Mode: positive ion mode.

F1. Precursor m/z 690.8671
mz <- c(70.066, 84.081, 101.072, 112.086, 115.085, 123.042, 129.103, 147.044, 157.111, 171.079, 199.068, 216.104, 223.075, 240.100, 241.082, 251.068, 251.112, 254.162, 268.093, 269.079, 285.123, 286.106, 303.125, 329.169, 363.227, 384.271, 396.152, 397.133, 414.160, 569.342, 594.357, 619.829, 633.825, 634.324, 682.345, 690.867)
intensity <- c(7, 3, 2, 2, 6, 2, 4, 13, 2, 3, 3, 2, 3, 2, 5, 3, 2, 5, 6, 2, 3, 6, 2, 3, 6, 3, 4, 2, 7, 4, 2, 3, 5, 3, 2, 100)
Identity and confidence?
Fragments with one fitting formula: 101.072 C4H9N2O+, 84.081 C5H10N+, 70.066 C4H8N+. Retention 216 s.

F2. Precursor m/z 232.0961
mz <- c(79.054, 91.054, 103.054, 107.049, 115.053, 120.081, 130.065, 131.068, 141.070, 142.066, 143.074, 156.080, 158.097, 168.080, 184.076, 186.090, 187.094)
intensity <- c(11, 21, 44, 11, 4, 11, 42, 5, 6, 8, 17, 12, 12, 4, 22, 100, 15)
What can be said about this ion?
Mass differences fit CH2O2 to 186.090, C2H2O3 to 158.097, C5H7NO3 to 103.054. Fragments with one fitting formula: 142.066 C10H8N+, 120.081 C8H10N+, 91.054 C7H7+, 79.054 C6H7+. Retention 217 s.

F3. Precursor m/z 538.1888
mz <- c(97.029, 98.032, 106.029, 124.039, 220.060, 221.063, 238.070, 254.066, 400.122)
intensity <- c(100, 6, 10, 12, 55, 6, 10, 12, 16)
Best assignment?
Candidate ion formulas, none certain: C27H33NNaO7S+ 0.13. Retention 218 s.

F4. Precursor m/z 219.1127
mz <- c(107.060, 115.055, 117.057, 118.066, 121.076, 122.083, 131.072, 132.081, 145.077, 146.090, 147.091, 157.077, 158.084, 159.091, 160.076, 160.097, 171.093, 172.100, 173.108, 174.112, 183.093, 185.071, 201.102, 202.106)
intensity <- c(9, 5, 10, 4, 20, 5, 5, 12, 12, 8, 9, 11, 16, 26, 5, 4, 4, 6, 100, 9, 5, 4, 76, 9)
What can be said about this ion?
Tentative composition C12H15N2O2+. Another ion of the same compound would help confirm this. Retention 220 s.

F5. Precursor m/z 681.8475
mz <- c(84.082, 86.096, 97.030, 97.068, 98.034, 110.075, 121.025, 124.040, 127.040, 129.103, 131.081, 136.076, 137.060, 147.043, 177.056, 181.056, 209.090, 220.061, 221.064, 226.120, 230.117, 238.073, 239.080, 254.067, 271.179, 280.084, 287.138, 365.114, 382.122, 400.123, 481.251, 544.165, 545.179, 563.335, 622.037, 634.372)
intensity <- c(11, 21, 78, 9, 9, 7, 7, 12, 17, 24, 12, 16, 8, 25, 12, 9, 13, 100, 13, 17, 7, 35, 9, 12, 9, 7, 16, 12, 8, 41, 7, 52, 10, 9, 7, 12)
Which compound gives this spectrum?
Fragments with one fitting formula: 86.096 C5H12N+, 84.082 C5H10N+. Retention 226 s.

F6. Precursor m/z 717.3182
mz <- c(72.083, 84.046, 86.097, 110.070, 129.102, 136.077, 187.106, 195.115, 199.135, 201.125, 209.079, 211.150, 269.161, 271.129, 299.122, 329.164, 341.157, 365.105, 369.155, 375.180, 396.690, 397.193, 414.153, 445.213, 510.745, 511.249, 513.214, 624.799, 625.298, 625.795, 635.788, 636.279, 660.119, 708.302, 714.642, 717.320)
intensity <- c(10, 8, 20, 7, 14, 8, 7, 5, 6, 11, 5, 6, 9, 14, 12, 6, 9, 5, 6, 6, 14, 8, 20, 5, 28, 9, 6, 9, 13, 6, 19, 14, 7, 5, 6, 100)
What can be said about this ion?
Fragments with one fitting formula: 86.097 C5H12N+. Retention 227 s.

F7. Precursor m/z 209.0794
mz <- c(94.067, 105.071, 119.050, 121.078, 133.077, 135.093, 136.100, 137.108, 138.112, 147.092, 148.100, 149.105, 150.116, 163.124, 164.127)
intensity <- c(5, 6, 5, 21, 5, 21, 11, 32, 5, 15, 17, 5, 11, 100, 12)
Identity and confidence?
Fragments with one fitting formula: 135.093 C8H11N2+. Retention 229 s.

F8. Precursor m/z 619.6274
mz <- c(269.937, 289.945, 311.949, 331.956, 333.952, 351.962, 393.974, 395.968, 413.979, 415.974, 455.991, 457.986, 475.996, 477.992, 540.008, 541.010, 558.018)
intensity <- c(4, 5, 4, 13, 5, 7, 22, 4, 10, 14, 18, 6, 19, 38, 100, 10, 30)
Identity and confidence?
Likely inorganic or metal-containing ion. Confidence 0.80. Retention 251 s.

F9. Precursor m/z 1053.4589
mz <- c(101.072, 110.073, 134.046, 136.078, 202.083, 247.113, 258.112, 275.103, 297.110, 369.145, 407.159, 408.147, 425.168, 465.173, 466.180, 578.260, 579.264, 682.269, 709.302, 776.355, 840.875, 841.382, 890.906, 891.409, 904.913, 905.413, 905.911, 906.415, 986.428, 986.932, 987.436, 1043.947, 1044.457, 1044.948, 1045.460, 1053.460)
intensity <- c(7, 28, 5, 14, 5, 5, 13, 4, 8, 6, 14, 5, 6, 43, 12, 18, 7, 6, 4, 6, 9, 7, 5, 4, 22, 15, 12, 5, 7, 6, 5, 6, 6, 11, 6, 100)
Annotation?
Mass differences fit C6H10O5 to 891.409. Fragments with one fitting formula: 136.078 C8H10NO+, 101.072 C4H9N2O+. Retention 251 s.

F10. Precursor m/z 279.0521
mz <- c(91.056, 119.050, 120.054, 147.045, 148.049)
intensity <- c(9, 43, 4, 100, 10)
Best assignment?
Likely formula C13H10O7 ([M+H]+, ion C13H11O7+). Confidence 0.71. Retention 256 s.
Possible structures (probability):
- Coutaric acid, O=C(C=Cc1ccc(O)cc1)OC(C(=O)O)C(O)C(=O)O as [M+H-H2O]+, p=0.17
- O=C(O)C=C(OC(=O)C=Cc1ccc(O)cc1)C(=O)O as [M+H]+ (in silico), p=0.03
- other, p=0.80
Assigned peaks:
- 147.045 = C9H7O2+ (loss of C4H4O5)
- 119.050 = C8H7O+ (loss of C5H4O6)
- 91.056 = C7H7+ (loss of C6H4O7)

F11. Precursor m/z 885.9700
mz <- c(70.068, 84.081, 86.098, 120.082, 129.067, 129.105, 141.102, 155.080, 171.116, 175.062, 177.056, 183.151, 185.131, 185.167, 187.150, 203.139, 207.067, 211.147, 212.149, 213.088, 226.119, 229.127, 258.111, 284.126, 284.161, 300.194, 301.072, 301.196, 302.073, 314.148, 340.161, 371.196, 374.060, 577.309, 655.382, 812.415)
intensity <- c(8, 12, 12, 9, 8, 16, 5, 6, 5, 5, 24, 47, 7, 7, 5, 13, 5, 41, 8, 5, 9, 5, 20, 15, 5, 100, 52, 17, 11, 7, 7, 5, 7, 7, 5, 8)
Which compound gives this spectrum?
Fragments with one fitting formula: 129.067 C5H9N2O2+, 120.082 C8H10N+, 86.098 C5H12N+, 84.081 C5H10N+. Retention 270 s.

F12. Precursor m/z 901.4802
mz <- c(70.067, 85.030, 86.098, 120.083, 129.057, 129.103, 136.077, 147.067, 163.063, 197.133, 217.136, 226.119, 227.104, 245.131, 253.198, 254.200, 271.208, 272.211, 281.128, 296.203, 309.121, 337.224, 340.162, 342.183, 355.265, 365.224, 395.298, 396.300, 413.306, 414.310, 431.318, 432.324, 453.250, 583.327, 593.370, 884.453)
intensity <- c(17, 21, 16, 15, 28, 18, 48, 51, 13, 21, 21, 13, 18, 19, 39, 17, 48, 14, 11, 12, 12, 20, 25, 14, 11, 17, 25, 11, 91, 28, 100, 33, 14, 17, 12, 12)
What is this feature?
Mass differences fit NH3 to 884.453. Fragments with one fitting formula: 136.077 C8H10NO+, 120.083 C8H10N+, 86.098 C5H12N+, 85.030 C4H5O2+. Retention 296 s.

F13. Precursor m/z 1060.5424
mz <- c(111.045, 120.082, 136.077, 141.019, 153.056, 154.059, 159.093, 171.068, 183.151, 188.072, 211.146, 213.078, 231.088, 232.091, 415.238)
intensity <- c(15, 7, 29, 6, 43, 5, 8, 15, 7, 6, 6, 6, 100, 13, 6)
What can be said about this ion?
Tentative composition C52H83O22+. What was isolated is the M+1 isotope of that ion. Confidence 0.83. Retention 307 s.

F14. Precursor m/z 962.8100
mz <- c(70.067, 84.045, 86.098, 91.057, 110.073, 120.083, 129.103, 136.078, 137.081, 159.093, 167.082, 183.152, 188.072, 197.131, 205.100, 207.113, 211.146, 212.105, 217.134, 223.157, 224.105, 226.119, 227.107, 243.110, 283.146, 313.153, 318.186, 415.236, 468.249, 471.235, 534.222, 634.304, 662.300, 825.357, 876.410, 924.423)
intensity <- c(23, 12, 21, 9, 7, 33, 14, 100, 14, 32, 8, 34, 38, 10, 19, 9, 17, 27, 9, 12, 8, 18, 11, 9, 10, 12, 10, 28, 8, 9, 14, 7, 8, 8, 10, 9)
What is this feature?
Fragments with one fitting formula: 136.078 C8H10NO+, 120.083 C8H10N+, 86.098 C5H12N+, 84.045 C4H6NO+, 70.067 C4H8N+. Retention 308 s.

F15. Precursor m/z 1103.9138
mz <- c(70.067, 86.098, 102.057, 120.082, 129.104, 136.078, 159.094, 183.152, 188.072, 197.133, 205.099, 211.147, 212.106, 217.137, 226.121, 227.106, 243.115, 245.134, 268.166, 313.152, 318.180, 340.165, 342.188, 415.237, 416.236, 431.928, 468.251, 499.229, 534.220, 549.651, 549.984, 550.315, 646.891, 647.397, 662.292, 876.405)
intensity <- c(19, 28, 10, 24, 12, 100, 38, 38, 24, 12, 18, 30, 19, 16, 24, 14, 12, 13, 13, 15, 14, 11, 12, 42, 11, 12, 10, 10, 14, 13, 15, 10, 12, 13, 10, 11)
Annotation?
Fragments with one fitting formula: 136.078 C8H10NO+, 129.104 C6H13N2O+, 120.082 C8H10N+, 102.057 C4H8NO2+, 86.098 C5H12N+. Retention 311 s.

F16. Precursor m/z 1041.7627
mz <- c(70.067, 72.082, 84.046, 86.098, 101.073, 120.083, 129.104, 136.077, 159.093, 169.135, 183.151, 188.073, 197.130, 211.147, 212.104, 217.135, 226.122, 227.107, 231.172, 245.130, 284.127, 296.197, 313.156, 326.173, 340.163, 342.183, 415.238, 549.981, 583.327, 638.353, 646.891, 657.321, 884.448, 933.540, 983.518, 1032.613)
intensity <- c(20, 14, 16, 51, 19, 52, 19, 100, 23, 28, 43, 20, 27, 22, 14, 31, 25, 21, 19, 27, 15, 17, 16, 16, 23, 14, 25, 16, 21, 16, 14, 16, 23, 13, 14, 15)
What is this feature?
Fragments with one fitting formula: 129.104 C6H13N2O+, 120.083 C8H10N+, 101.073 C4H9N2O+, 86.098 C5H12N+, 72.082 C4H10N+, 70.067 C4H8N+. Retention 313 s.

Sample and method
Source given for the study: food metagenome
Mass spectrometer: maXis
Method: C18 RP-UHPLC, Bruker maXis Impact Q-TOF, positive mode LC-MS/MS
Extract: ethanol
Material: food and beverage
Project: Global Foodomics dataset 3500
Keywords: food
